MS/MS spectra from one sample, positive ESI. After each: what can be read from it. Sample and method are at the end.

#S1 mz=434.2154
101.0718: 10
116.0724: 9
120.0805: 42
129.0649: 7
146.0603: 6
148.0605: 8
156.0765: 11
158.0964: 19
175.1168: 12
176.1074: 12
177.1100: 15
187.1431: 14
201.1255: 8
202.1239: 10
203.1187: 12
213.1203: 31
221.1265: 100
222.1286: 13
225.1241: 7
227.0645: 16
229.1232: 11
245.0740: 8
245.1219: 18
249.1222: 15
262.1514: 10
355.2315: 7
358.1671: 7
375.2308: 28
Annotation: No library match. Formula: undetermined. Small ions: 158.0964 C11H12N+, 156.0765 C6H10N3O2+, 129.0649 C5H9N2O2+, 120.0805 C8H10N+, 101.0718 C4H9N2O+. RT 193 s.

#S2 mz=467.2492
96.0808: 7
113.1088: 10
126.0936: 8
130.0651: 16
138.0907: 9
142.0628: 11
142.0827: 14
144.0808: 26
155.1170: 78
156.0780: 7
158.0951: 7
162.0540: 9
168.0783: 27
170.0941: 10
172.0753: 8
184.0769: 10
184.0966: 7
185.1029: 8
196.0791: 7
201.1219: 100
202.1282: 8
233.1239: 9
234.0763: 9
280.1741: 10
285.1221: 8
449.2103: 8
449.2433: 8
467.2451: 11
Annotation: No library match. Formula: undetermined. Small ions: 144.0808 C10H10N+, 130.0651 C9H8N+, 96.0808 C6H10N+. RT 182 s.

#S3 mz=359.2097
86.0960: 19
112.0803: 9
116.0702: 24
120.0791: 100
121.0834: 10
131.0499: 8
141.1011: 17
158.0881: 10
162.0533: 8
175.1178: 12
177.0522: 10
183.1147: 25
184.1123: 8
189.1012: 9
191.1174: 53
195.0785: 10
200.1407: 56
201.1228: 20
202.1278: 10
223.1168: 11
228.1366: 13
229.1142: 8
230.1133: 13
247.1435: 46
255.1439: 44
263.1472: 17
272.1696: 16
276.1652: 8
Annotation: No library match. Formula: undetermined. Small ions: 116.0702 C5H10NO2+, 86.0960 C5H12N+. RT 203 s.

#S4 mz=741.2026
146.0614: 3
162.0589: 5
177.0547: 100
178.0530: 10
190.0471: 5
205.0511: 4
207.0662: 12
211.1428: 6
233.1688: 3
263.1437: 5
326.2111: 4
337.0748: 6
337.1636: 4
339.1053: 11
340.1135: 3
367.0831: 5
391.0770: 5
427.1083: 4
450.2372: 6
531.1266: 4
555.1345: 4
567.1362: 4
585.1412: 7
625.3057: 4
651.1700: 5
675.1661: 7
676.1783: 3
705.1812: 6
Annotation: Tentative composition C36H37O17+. RT 227 s.
Peak assignments: 177.0547 = C10H9O3+; 207.0662 = C11H11O4+; 263.1437 = C19H19O+; 337.0748 = C12H17O11+; 367.0831 = C20H15O7+; 555.1345 = C24H27O15+; 651.1700 = C33H31O14+ (C3H6O3 lost); 705.1812 = C36H33O15+ (2 H2O lost)

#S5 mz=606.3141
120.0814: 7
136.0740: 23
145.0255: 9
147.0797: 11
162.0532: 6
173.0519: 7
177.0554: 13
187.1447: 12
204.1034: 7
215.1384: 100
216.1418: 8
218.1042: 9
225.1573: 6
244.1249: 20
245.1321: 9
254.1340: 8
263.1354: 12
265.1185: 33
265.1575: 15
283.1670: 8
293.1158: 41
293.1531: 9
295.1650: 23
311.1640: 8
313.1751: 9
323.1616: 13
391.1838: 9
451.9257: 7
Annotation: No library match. Formula: undetermined. Small ions: 120.0814 C8H10N+. RT 212 s.

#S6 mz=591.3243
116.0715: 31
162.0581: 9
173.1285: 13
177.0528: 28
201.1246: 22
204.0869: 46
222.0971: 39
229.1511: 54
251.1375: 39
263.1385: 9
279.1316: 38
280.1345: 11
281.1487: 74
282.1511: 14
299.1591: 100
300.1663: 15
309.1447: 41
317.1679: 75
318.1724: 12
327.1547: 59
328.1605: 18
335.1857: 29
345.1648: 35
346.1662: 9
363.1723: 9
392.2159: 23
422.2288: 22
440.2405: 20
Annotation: Ion C26H47N4O11+, likely [M+H]+ of C26H46N4O11; structure open. RT 213 s.
Peak assignments: 116.0715 = C5H10NO2+; 173.1285 = C8H17N2O2+; 177.0528 = C8H7N3O2+•; 204.0869 = C8H14NO5+; 222.0971 = C8H16NO6+; 263.1385 = C14H19N2O3+; 281.1487 = C14H21N2O4+; 299.1591 = C14H23N2O5+; 300.1663 = C11H26NO8+; 309.1447 = C15H21N2O5+; 317.1679 = C9H25N4O8+; 327.1547 = C15H23N2O6+; 335.1857 = C19H27O5+; 345.1648 = C15H25N2O7+; 363.1723 = C10H27N4O10+; 422.2288 = C23H34O7+•

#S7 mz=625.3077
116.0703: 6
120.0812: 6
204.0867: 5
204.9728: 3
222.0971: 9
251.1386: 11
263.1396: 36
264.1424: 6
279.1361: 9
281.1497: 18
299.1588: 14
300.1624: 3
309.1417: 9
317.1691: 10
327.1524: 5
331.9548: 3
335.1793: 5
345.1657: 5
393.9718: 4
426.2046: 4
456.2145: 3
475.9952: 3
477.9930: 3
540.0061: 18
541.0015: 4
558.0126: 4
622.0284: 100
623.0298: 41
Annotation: Ion C29H45N4O11+, likely [M+H]+ of C29H44N4O11; structure open. Some main peaks are unassigned, so the spectrum may be mixed. RT 227 s.

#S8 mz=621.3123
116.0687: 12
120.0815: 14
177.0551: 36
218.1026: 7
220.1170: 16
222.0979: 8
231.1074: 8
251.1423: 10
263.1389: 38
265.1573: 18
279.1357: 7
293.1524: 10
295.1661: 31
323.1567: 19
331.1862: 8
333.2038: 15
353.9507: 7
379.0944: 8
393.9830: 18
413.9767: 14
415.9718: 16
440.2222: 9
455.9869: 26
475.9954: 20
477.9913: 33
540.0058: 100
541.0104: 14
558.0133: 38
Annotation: Tentative composition C30H45N4O10+. This ion alone may not settle the call. Some main peaks are unassigned, so the spectrum may be mixed. RT 218 s.

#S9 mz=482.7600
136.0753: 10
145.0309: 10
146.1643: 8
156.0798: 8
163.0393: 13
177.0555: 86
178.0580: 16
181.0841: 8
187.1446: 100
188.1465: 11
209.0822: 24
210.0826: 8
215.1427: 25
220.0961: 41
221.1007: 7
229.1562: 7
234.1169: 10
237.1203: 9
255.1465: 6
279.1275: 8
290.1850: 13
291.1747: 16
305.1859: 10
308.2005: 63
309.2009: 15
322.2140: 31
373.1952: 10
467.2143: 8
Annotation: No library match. Formula: undetermined. Small ions: 156.0798 C11H10N+, 146.1643 C7H20N3+. RT 216 s.

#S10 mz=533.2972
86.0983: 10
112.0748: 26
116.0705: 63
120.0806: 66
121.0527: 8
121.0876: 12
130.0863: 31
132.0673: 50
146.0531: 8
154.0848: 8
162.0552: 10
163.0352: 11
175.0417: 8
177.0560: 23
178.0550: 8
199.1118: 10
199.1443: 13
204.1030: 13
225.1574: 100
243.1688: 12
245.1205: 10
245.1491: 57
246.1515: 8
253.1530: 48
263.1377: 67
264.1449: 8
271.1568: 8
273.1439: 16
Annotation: Ion C27H41N4O7+, likely [M+H]+ of C27H40N4O7; structure open. RT 226 s.
Peak assignments: 112.0748 = C6H10NO+; 116.0705 = C5H10NO2+; 120.0806 = C8H10N+; 121.0876 = C8H11N+•; 130.0863 = C6H12NO2+; 132.0673 = C8H8N2+•; 162.0552 = C9H8NO2+; 163.0352 = C4H7N2O5+; 199.1118 = C14H15O+; 199.1443 = C10H19N2O2+; 245.1205 = C18H15N+•; 245.1491 = C11H21N2O4+; 263.1377 = C14H19N2O3+; 264.1449 = C11H22NO6+; 273.1439 = C12H21N2O5+

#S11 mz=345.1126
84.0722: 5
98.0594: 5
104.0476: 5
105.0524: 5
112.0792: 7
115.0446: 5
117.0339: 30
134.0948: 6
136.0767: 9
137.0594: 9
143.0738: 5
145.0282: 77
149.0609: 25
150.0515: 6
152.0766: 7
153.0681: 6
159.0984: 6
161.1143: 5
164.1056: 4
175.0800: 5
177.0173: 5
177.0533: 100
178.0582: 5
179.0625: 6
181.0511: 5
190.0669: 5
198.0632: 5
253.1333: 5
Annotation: Ion C19H18FO5+, likely [M+H]+ of C19H17FO5; structure open. RT 165 s.
Candidates for C19H17FO5 [M+H]+, with the chance of each: COc1cc(C=CC(=O)OC(C)C(=O)c2ccc(F)cc2)ccc1O (27%); something else (73%)
Peak assignments: 137.0594 = C8H9O2+; 145.0282 = C9H5O2+; 149.0609 = C6H10FO3+; 177.0173 = C9H5O4+; 181.0511 = C6H10FO5+

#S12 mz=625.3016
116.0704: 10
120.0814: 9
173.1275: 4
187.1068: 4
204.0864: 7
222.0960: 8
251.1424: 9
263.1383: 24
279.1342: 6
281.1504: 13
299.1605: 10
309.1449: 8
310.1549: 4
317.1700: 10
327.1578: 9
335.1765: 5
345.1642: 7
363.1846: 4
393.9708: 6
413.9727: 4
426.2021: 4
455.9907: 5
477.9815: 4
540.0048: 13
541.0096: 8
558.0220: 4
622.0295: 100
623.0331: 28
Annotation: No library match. Formula: undetermined. Small ions: 120.0814 C8H10N+, 116.0704 C5H10NO2+. RT 226 s.

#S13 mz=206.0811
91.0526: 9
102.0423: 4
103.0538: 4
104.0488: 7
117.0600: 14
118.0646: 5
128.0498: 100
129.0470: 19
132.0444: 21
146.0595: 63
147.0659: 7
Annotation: Tentatively Methyl oxindole-3-acetate, COC(=O)CC1C(=O)Nc2ccccc21 (C11H11NO3, [M+H]+). RT 231 s.
Candidates for C11H11NO3 [M+H]+, with the chance of each: Methyl oxindole-3-acetate, COC(=O)CC1C(=O)Nc2ccccc21 (66%); 2-(4-oxo-2,3-dihydro-1H-quinolin-2-yl)acetic acid, O=C(O)CC1CC(=O)c2ccccc2N1 (4%); something else (30%)
Peak assignments: 104.0488 = C7H6N+; 128.0498 = C9H6N+ (C2H6O3 lost); 132.0444 = C8H6NO+ (C3H6O2 lost); 146.0595 = C9H8NO+ (C2H4O2 lost)

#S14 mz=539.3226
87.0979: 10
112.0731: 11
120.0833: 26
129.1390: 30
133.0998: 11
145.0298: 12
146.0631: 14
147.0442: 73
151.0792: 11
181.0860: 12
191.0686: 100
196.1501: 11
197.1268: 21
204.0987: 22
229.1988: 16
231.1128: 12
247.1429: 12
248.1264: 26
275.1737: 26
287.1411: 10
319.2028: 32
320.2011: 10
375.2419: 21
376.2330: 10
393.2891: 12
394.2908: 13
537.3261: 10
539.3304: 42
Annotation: Ion C30H43N4O5+, likely [M+H]+ of C30H42N4O5; structure open. This scan alone may not settle the call. RT 234 s.
Candidates for C30H42N4O5 [M+H]+, with the chance of each: COc1ccc(C=CC(=O)N2CCCCNCCCNC(c3ccc(O)cc3)CC(=O)NCCC2)cc1OC (in silico) (12%); something else (88%)
Peak assignments: 129.1390 = C7H17N2+; 147.0442 = C9H7O2+; 181.0860 = C10H13O3+; 191.0686 = C9H9N3O2+•; 204.0987 = C7H14N3O4+; 231.1128 = C13H15N2O2+; 247.1429 = C14H19N2O2+; 248.1264 = C12H16N4O2+•; 287.1411 = C19H17N3+•; 319.2028 = C18H27N2O3+; 320.2011 = C22H26NO+; 375.2419 = C25H31N2O+; 393.2891 = C26H37N2O+

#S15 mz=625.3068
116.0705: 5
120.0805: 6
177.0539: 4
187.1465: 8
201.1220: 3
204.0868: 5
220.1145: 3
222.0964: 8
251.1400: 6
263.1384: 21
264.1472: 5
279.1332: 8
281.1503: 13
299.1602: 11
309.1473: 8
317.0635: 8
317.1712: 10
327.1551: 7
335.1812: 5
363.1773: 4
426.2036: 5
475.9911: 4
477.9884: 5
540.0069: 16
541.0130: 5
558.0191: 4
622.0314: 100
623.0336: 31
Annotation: Ion C29H45N4O11+, likely [M+H]+ of C29H44N4O11; structure open. Some main peaks are unassigned, so the spectrum may be mixed. RT 228 s.

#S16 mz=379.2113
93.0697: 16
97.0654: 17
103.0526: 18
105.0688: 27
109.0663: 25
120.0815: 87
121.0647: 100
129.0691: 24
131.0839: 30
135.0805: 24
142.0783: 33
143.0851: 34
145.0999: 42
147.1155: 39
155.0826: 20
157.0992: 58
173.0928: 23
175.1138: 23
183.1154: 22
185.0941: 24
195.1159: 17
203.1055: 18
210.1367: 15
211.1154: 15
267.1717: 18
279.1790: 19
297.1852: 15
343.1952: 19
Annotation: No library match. Formula: undetermined. Small ions: 143.0851 C11H11+, 135.0805 C9H11O+, 129.0691 C10H9+, 120.0815 C8H10N+, 97.0654 C6H9O+, 93.0697 C7H9+. RT 232 s.

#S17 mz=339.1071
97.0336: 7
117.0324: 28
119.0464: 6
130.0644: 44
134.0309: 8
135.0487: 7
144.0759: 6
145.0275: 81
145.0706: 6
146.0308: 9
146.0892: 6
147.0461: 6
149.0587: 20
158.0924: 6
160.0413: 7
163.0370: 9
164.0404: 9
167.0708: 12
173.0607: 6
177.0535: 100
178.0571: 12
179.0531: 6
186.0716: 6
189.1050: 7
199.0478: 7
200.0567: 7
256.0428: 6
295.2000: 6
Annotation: Ion formula C16H19O8+; adduct and structure open. This scan alone may not settle the call. RT 179 s.

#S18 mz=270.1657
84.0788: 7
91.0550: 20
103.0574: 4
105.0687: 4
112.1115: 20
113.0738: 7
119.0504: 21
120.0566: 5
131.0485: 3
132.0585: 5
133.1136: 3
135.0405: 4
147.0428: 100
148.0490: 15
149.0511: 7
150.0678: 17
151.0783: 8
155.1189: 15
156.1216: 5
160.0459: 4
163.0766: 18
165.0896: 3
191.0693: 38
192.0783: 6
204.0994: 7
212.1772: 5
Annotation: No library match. Formula: undetermined. Small ions: 112.1115 C7H14N+, 91.0550 C7H7+. RT 234 s.

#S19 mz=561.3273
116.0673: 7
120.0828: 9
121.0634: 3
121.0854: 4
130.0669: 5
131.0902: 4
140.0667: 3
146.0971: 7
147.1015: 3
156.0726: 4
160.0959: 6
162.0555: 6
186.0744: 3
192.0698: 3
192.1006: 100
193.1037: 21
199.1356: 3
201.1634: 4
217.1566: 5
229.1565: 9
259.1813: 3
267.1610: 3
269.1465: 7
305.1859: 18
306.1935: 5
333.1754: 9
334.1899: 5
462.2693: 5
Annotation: Ion C29H45N4O7+, likely [M+H]+ of C29H44N4O7; structure open. This scan alone may not settle the call. RT 248 s.
Peak assignments: 146.0971 = C10H12N+; 160.0959 = C7H14NO3+; 162.0555 = C9H8NO2+; 192.1006 = C9H12N4O+•; 305.1859 = C17H25N2O3+; 333.1754 = C13H25N4O6+

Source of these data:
Organism: Mus musculus
Instrument: maXis
Preparation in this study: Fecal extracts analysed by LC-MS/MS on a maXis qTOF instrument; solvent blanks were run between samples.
Sample metadata: method: maXis qTOF, LC-MS/MS; time: 24 hours; material: feces; treatment: antibiotics (ampicillin, vancomycin, neomycin, metronidazole) and bile acid gavage
Title: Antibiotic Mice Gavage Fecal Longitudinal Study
